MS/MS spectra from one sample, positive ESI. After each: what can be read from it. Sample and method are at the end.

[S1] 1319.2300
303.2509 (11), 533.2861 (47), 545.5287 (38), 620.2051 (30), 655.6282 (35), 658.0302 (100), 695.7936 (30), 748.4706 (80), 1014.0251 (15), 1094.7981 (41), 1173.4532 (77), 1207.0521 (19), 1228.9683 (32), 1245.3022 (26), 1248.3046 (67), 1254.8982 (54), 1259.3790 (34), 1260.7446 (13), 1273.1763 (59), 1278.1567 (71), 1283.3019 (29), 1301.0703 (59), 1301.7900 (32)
Ion formula C90H160NO4+; adduct and structure open. Another ion of the same compound would help confirm this. Some main peaks are unassigned, so the spectrum may be mixed. Retention time: 1760 s.

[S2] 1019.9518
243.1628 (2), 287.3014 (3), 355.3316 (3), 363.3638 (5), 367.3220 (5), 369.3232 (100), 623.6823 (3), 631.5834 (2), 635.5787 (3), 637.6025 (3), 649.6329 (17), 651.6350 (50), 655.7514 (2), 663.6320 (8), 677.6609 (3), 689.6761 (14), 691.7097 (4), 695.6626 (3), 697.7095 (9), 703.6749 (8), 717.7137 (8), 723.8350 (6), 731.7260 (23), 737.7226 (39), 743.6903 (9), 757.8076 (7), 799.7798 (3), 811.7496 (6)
Best ion formula, uncertain: C72H123O2+. This scan alone may not settle the call. Some main peaks are unassigned, so the spectrum may be mixed. Retention time: 1761 s.

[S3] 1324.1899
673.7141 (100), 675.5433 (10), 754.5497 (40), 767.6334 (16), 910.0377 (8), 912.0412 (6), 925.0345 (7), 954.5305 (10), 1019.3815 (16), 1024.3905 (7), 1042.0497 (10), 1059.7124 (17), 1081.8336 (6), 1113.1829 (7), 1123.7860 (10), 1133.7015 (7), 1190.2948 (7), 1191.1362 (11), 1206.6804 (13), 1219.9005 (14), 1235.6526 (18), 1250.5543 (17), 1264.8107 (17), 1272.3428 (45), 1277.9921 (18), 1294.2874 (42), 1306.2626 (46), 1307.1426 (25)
Ion formula C90H156NaO4+; adduct and structure open. Another ion of the same compound would help confirm this. Some main peaks are unassigned, so the spectrum may be mixed. Retention time: 1763 s.

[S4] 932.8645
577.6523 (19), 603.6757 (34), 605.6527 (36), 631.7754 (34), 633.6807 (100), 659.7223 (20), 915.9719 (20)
Best ion formula, uncertain: C59H114NO6+. Retention time: 1767 s.

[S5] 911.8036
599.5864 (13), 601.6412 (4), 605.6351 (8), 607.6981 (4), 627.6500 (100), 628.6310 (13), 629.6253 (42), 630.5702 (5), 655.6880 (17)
Best ion formula, uncertain: C59H107O6+. This scan alone may not settle the call. Retention time: 1769 s.

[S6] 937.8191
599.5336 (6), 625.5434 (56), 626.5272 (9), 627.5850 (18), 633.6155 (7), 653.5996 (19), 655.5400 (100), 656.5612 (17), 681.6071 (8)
Ion formula C59H110NaO6+; adduct and structure open. This scan alone may not settle the call. Retention time: 1771 s.

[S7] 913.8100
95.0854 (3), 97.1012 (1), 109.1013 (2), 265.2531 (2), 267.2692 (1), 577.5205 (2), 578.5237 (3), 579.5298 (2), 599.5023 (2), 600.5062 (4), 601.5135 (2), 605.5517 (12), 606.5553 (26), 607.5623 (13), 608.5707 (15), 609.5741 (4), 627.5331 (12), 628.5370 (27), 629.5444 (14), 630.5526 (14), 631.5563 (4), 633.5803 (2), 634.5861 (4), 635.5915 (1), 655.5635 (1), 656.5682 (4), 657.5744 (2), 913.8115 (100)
Best ion formula, uncertain: C57H108NaO6+. What was isolated is the M+2 isotope of that ion. Retention time: 1772 s.

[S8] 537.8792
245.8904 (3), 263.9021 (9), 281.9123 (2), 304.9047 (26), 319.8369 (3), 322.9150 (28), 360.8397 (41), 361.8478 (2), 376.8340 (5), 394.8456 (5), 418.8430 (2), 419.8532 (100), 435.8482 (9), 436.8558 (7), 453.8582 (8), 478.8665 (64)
Reads as inorganic or metal-containing ion. Confidence 0.80. Retention time: 1774 s.

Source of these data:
MS platform: LTQ Velos ETD
Run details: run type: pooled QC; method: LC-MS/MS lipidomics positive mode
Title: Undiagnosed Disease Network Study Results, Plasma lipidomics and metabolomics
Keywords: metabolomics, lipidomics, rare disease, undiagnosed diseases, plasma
